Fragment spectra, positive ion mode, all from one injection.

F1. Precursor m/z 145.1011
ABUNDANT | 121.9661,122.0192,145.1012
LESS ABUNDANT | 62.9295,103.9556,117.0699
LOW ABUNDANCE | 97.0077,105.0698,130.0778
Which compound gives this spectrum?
Tentative composition C11H13+. May be an in-source fragment. Some main peaks are unassigned, so the spectrum may be mixed. Elutes at 361 s.

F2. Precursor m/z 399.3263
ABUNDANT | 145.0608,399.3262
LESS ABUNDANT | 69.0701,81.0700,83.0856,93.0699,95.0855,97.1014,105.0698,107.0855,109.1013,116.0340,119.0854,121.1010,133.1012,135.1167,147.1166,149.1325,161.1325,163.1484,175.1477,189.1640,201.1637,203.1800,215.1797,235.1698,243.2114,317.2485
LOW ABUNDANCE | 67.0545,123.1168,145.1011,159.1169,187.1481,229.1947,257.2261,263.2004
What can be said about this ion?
Ion formula C27H43O2+; adduct and structure open. Class: Steroids and steroid derivatives. (p = 1.00). Elutes at 362 s.
Structure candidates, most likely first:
  3beta,7beta-Dihydroxy-5beta-cholestan-26-oic acid, CC(CCCC(C)C1CCC2C3C(O)CC4CC(O)CCC4(C)C3CCC12C)C(=O)O as [M+H-2H2O]+: 0.11
  3-hydroxy-5-cholestenoic acid, CC(CCCC(C)C1CCC2C3CC=C4CC(O)CCC4(C)C3CCC12C)C(=O)O as [M+H-H2O]+: 0.10
  something else: 0.79
Annotated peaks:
  399.3262: precursor
  317.2485: C21H33O2+ (loss of C6H10)
  263.2004: C17H27O2+
  257.2261: C19H29+
  243.2114: C18H27+
  235.1698: C15H23O2+
  229.1947: C17H25+
  215.1797: C16H23+
  203.1800: C15H23+
  201.1637: C15H21+
  189.1640: C14H21+
  187.1481: C14H19+
  175.1477: C13H19+
  163.1484: C12H19+
  161.1325: C12H17+
  159.1169: C12H15+
  149.1325: C11H17+
  147.1166: C11H15+
  145.1011: C11H13+
  135.1167: C10H15+
  133.1012: C10H13+
  123.1168: C9H15+
  121.1010: C9H13+
  119.0854: C9H11+
  109.1013: C8H13+
  107.0855: C8H11+
  105.0698: C8H9+
  97.1014: C7H13+
  95.0855: C7H11+
  93.0699: C7H9+
  83.0856: C6H11+
  81.0700: C6H9+
  69.0701: C5H9+
  67.0545: C5H7+

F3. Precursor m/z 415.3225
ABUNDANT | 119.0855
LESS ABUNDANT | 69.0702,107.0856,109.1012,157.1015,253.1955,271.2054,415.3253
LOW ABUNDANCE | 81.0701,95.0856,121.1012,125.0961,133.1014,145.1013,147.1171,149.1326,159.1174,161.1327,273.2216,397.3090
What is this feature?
Tentatively diosgenin, CC1CCC2(OC1)OC1CC3C4CC=C5CC(O)CCC5(C)C4CCC3(C)C1C2C (C27H42O3, [M+H]+). Class: Prenol lipids. (p = 0.61). Elutes at 354 s.
Structure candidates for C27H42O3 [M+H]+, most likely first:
  diosgenin, CC1CCC2(OC1)OC1CC3C4CC=C5CC(O)CCC5(C)C4CCC3(C)C1C2C: 0.61
  CC1CCC2(OC1)OC1CC3C4CC(O)C5CC=CCC5(C)C4CCC3(C)C1C2C: 0.09
  CC1CCC2(OC1)OC1CC3C4CC=C5CC(O)CCC5(C)C4CCC3C1(C)C2C: 0.06
  CC1CCC2(OC1)OC1C(O)C3C4CCC5CC=CCC5(C)C4CCC3(C)C1C2C: 0.04
  something else: 0.20
Annotated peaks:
  415.3253: precursor
  397.3090: C27H41O2+ (loss of H2O)
  271.2054: C19H27O+
  253.1955: C19H25+
  161.1327: C12H17+
  159.1174: C12H15+
  157.1015: C12H13+
  149.1326: C11H17+
  147.1171: C11H15+
  145.1013: C11H13+
  133.1014: C10H13+
  121.1012: C9H13+
  119.0855: C9H11+
  109.1012: C8H13+
  107.0856: C8H11+
  95.0856: C7H11+
  81.0701: C6H9+
  69.0702: C5H9+

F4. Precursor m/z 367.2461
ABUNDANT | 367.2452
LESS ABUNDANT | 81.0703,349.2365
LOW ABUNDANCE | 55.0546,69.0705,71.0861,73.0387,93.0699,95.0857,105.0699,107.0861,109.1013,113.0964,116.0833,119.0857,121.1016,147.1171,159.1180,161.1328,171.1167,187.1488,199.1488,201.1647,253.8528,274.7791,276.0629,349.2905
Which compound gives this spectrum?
Neutral losses: H2O to 349.2365. Ranked ion formulas (unconfirmed): C21H35O5+ (90% of fragment height). Assuming C21H35O5+: main product ions: 349.2365 C21H33O4+, 201.1647 C15H21+, 199.1488 C15H19+, 187.1488 C14H19+, 171.1167 C13H15+, 161.1328 C12H17+, 147.1171 C11H15+, 121.1016 C9H13+, 119.0857 C9H11+, 113.0964 C7H13O+, 109.1013 C8H13+, 107.0861 C8H11+, 105.0699 C8H9+, 95.0857 C7H11+, 93.0699 C7H9+, 81.0703 C6H9+, 71.0861 C5H11+, 69.0705 C5H9+, 55.0546 C4H7+. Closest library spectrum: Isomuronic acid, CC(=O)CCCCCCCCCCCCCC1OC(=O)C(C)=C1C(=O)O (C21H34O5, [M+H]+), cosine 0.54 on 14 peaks; too weak to name it. Elutes at 359 s.

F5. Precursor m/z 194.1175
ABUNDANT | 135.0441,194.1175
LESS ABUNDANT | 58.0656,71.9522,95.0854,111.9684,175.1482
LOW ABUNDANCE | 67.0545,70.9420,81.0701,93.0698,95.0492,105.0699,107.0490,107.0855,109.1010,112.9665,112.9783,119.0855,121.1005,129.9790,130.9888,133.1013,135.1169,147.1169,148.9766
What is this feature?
C11H16NO2+; most likely C11H15NO2 as [M+H]+. No structure assigned. (p = 0.79). Elutes at 359 s.
Annotated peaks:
  194.1175: precursor
  135.1169: C10H15+ (loss of CHNO2)
  135.0441: C8H7O2+ (loss of C3H9N)
  133.1013: C10H13+ (loss of CH3NO2)
  119.0855: C9H11+ (loss of C2H5NO2)
  109.1010: C8H13+ (loss of C3H3NO2)
  107.0855: C8H11+ (loss of C3H5NO2)
  107.0490: C7H7O+ (loss of C4H9NO)
  105.0699: C8H9+ (loss of C3H7NO2)
  95.0854: C7H11+ (loss of C4H5NO2)
  93.0698: C7H9+
  81.0701: C6H9+
  67.0545: C5H7+
  58.0656: C3H8N+

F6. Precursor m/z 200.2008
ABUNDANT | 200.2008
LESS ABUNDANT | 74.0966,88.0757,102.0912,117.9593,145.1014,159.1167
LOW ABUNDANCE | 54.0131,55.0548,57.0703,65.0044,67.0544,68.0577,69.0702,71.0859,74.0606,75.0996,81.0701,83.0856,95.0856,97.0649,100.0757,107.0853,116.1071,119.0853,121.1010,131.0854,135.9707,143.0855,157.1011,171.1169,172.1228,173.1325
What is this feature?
C12H26NO+; most likely C12H25NO as [M+H]+. No structure assigned. Class: Fatty Acyls. (p = 0.90). Elutes at 361 s.
Structure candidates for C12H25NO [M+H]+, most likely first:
  Dodecanamide, CCCCCCCCCCCC(N)=O: 0.38
  N,N-Dimethyldecanamide, CCCCCCCCCC(=O)N(C)C: 0.06
  something else: 0.56
Annotated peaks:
  200.2008: precursor
  116.1071: C6H14NO+ (loss of C6H12)
  107.0853: C8H11+ (loss of C4H15NO)
  102.0912: C5H12NO+ (loss of C7H14)
  100.0757: C5H10NO+
  97.0649: C6H9O+
  95.0856: C7H11+
  88.0757: C4H10NO+
  83.0856: C6H11+
  81.0701: C6H9+
  74.0966: C4H12N+
  74.0606: C3H8NO+
  71.0859: C5H11+
  69.0702: C5H9+
  67.0544: C5H7+
  57.0703: C4H9+
  55.0548: C4H7+

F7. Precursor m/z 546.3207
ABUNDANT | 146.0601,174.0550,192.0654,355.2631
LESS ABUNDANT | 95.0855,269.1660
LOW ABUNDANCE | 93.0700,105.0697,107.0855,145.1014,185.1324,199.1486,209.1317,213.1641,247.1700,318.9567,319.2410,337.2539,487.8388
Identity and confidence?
Tentative composition C34H44NO5+. This ion alone may not settle the call. (p = 0.79). Elutes at 355 s.
Annotated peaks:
  355.2631: C24H35O2+
  337.2539: C24H33O+
  319.2410: C24H31+
  213.1641: C16H21+
  209.1317: C16H17+
  199.1486: C15H19+
  192.0654: C10H10NO3+
  174.0550: C10H8NO2+
  146.0601: C9H8NO+
  145.1014: C11H13+
  107.0855: C8H11+
  105.0697: C8H9+
  95.0855: C7H11+
  93.0700: C7H9+

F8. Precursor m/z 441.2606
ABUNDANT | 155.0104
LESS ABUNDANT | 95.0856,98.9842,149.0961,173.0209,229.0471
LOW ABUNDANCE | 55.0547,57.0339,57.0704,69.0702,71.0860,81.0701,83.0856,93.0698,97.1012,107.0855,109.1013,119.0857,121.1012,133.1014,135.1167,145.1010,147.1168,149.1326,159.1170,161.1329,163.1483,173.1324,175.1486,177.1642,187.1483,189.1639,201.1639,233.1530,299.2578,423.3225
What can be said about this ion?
A weak lead: LPG O-14:1, C20H41O8P, [M+H]+. (p = 0.61). Elutes at 355 s.
Annotated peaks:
  299.2578: C18H35O3+
  233.1530: C15H21O2+
  229.0471: C6H14O7P+
  201.1639: C15H21+
  189.1639: C14H21+
  187.1483: C14H19+
  177.1642: C13H21+
  175.1486: C13H19+
  173.1324: C13H17+
  173.0209: C3H10O6P+
  161.1329: C12H17+
  159.1170: C12H15+
  155.0104: C3H8O5P+
  149.1326: C11H17+
  149.0961: C10H13O+
  147.1168: C11H15+
  145.1010: C11H13+
  135.1167: C10H15+
  133.1014: C10H13+
  121.1012: C9H13+
  119.0857: C9H11+
  109.1013: C8H13+
  107.0855: C8H11+
  98.9842: H4O4P+
  97.1012: C7H13+
  95.0856: C7H11+
  83.0856: C6H11+
  81.0701: C6H9+
  71.0860: C5H11+
  69.0702: C5H9+
  57.0704: C4H9+
  57.0339: C3H5O+
  55.0547: C4H7+

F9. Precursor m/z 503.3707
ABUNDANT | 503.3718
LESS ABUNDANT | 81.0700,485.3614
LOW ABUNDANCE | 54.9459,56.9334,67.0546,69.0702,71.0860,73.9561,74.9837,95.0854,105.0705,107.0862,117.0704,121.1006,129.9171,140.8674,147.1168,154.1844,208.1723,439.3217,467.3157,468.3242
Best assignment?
Neutral losses: H2O to 485.3614. Small ions: 147.1168 C11H15+, 121.1006 C9H13+, 117.0704 C9H9+, 107.0862 C8H11+, 105.0705 C8H9+, 95.0854 C7H11+, 81.0700 C6H9+, 71.0860 C5H11+, 69.0702 C5H9+, 67.0546 C5H7+. Formula: undetermined. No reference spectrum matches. Elutes at 355 s.

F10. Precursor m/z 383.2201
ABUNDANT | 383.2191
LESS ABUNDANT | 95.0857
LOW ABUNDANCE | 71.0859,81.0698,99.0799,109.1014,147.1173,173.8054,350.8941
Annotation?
Tentative composition C22H32NaO4+. This ion alone may not settle the call. (p = 0.77). Elutes at 357 s.
Annotated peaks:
  383.2191: precursor
  147.1173: C11H15+
  109.1014: C8H13+
  99.0799: C6H11O+
  95.0857: C7H11+
  81.0698: C6H9+
  71.0859: C5H11+

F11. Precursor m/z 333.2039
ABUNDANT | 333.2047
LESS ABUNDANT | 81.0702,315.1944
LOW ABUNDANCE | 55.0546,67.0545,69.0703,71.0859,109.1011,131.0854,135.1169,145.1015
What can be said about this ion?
C18H30NaO4+; most likely C18H30O4 as [M+Na]+. No structure assigned. A better scan would help confirm this. (p = 0.90). Elutes at 362 s.
Annotated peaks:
  333.2047: precursor
  315.1944: C18H28NaO3+ (loss of H2O)
  145.1015: C11H13+
  135.1169: C10H15+
  131.0854: C10H11+
  109.1011: C8H13+
  81.0702: C6H9+
  71.0859: C5H11+
  69.0703: C5H9+
  67.0545: C5H7+
  55.0546: C4H7+

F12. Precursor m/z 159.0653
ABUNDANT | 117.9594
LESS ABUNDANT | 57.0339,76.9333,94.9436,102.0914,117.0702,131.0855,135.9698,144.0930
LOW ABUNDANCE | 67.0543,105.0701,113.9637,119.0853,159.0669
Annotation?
Likely inorganic or metal-containing ion. A better scan would help confirm this. (p = 0.78). Elutes at 363 s.

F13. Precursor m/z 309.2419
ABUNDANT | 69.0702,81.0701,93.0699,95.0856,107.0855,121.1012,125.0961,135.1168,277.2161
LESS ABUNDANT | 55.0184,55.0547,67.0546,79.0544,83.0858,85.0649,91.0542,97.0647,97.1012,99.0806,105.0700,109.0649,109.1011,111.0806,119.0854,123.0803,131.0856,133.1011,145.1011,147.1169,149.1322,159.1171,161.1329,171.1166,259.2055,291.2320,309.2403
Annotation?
A weak lead: FA 18:3;O methyl ester, C19H32O3, [M+H]+. (p = 0.63). Elutes at 360 s.
Annotated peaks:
  309.2403: precursor
  291.2320: C19H31O2+ (loss of H2O)
  277.2161: C18H29O2+ (loss of CH4O)
  259.2055: C18H27O+ (loss of CH6O2)
  161.1329: C12H17+
  159.1171: C12H15+
  149.1322: C11H17+
  147.1169: C11H15+
  145.1011: C11H13+
  135.1168: C10H15+
  133.1011: C10H13+
  131.0856: C10H11+
  125.0961: C8H13O+
  123.0803: C8H11O+
  121.1012: C9H13+
  119.0854: C9H11+
  111.0806: C7H11O+
  109.1011: C8H13+
  109.0649: C7H9O+
  107.0855: C8H11+
  105.0700: C8H9+
  99.0806: C6H11O+
  97.1012: C7H13+
  97.0647: C6H9O+
  95.0856: C7H11+
  93.0699: C7H9+
  91.0542: C7H7+
  85.0649: C5H9O+
  83.0858: C6H11+
  81.0701: C6H9+
  79.0544: C6H7+
  69.0702: C5H9+
  67.0546: C5H7+
  55.0547: C4H7+
  55.0184: C3H3O+

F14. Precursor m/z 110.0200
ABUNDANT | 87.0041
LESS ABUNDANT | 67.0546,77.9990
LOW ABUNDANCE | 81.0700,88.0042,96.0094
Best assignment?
Formula: undetermined. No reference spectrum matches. Elutes at 359 s.

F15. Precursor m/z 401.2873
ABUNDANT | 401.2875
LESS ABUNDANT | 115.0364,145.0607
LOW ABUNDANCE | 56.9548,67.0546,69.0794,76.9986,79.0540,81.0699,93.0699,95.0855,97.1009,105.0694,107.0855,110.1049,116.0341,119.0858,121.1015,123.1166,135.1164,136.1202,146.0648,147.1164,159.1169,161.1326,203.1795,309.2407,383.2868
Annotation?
C20H42NaO6+; most likely C20H42O6 as [M+Na]+. No structure assigned. A better scan would help confirm this. (p = 0.79). Elutes at 364 s.
Annotated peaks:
  401.2875: precursor
  309.2407: C17H34NaO3+ (loss of C3H8O3)
  203.1795: C15H23+
  161.1326: C12H17+
  159.1169: C12H15+
  147.1164: C11H15+
  135.1164: C10H15+
  123.1166: C9H15+
  121.1015: C9H13+
  119.0858: C9H11+
  115.0364: C3H8NaO3+
  107.0855: C8H11+
  105.0694: C8H9+
  97.1009: C7H13+
  95.0855: C7H11+
  93.0699: C7H9+
  81.0699: C6H9+
  67.0546: C5H7+

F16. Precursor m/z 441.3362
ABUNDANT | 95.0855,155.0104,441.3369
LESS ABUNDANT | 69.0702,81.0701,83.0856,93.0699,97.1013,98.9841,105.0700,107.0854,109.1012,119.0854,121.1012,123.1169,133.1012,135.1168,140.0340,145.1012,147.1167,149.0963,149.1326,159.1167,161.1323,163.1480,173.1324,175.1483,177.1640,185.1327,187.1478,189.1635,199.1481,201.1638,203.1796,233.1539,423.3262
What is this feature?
Ion formula C29H45O3+; adduct and structure open. A better scan would help confirm this. (p = 0.97). Elutes at 358 s.
Structure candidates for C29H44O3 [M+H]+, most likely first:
  Akebonic Acid, C=C1CCC2(C(=O)O)CCC3(C)C(=CCC4C5(C)CCC(O)C(C)(C)C5CCC43C)C2C1: 0.11
  something else: 0.89
Annotated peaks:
  441.3369: precursor
  423.3262: C29H43O2+ (loss of H2O)
  233.1539: C15H21O2+
  203.1796: C15H23+
  201.1638: C15H21+
  199.1481: C15H19+
  189.1635: C14H21+
  187.1478: C14H19+
  185.1327: C14H17+
  177.1640: C13H21+
  175.1483: C13H19+
  173.1324: C13H17+
  163.1480: C12H19+
  161.1323: C12H17+
  159.1167: C12H15+
  149.1326: C11H17+
  149.0963: C10H13O+
  147.1167: C11H15+
  145.1012: C11H13+
  135.1168: C10H15+
  133.1012: C10H13+
  123.1169: C9H15+
  121.1012: C9H13+
  119.0854: C9H11+
  109.1012: C8H13+
  107.0854: C8H11+
  105.0700: C8H9+
  97.1013: C7H13+
  95.0855: C7H11+
  93.0699: C7H9+
  83.0856: C6H11+
  81.0701: C6H9+
  69.0702: C5H9+

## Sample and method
Species: Mus musculus
Acquired on: Q Exactive
Study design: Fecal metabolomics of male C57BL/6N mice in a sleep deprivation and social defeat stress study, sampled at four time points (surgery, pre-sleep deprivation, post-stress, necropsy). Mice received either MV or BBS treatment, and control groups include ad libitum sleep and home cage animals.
Sample metadata: latitude and longitude as deposited: 42.06 N, 87.67 W; extract: methanol-water (1:1); sleep: sleep deprivation; time: pre sleep deprivation; treatment: MV; material: stool; method: C18 reverse phase, positive mode, Q Exactive; strain: C57BL/6N
Study: ONR Primary - Stool
MassIVE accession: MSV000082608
